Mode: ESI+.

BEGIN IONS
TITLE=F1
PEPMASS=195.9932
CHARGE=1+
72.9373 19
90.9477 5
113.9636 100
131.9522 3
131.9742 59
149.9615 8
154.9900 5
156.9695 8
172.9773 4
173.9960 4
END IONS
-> Reads as inorganic or metal-containing ion. RT 2.3 min.

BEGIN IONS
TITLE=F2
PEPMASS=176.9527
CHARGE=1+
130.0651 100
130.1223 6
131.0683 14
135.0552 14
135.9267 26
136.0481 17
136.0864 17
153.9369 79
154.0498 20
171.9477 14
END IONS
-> No confident match or formula. RT 2.6 min.

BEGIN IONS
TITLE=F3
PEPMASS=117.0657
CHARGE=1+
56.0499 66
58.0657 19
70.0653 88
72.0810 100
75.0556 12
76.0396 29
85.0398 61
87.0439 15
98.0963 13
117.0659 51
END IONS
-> C4H9N2O2+; most likely C4H8N2O2 as [M+H]+. No structure assigned. RT 4.4 min.

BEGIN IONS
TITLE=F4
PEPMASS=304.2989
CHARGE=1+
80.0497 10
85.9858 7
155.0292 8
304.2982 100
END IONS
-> Ion formula C21H38N+; adduct and structure open. RT 5.2 min.

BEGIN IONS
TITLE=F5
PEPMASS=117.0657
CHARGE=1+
56.0500 89 C3H6N+ (CH3NO2 lost)
58.0657 12 C3H8N+ (CHNO2 lost)
59.0608 8 C2H7N2+ (C2H2O2 lost)
60.0448 11 C2H6NO+ (C2H3NO lost)
70.0654 63
72.0811 100
75.0555 27 C2H7N2O+ (C2H2O lost)
76.0395 35 C2H6NO2+ (C2H3N lost)
85.0397 71 C3H5N2O+ (CH4O lost)
117.0660 46 precursor
END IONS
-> Ion formula C4H9N2O2+; adduct and structure open. RT 5.7 min.

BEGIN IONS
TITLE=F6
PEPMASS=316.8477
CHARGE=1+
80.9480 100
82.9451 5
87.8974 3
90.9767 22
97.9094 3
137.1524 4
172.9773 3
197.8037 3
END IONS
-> Reads as inorganic or metal-containing ion. RT 5.7 min.

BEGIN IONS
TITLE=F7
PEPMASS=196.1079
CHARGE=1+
59.0608 43 C2H7N2+
95.0605 35 C5H7N2+
113.9637 59
125.0823 27
131.9742 40
136.0868 100 C7H10N3+ (C2H4O2 lost)
137.0710 36 C7H9N2O+ (C2H5NO lost)
137.1073 68 C8H13N2+ (CHNO2 lost)
154.0973 41 C7H12N3O+ (C2H2O lost)
196.1077 58 precursor
END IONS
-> C9H14N3O2+; most likely C9H13N3O2 as [M+H]+. No structure assigned. RT 5.8 min.

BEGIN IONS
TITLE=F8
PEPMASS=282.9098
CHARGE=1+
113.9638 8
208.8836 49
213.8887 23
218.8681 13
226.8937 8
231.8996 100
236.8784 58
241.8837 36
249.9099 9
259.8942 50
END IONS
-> Reads as inorganic or metal-containing ion. RT 5.9 min.

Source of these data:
MS platform: Q Exactive
Study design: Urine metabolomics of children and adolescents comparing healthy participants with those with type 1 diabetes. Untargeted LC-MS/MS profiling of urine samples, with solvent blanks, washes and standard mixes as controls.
Run type: blank
Method: C18 RP-UHPLC positive mode, Q Exactive
Data set: SEED Grants - - Urine
Accession: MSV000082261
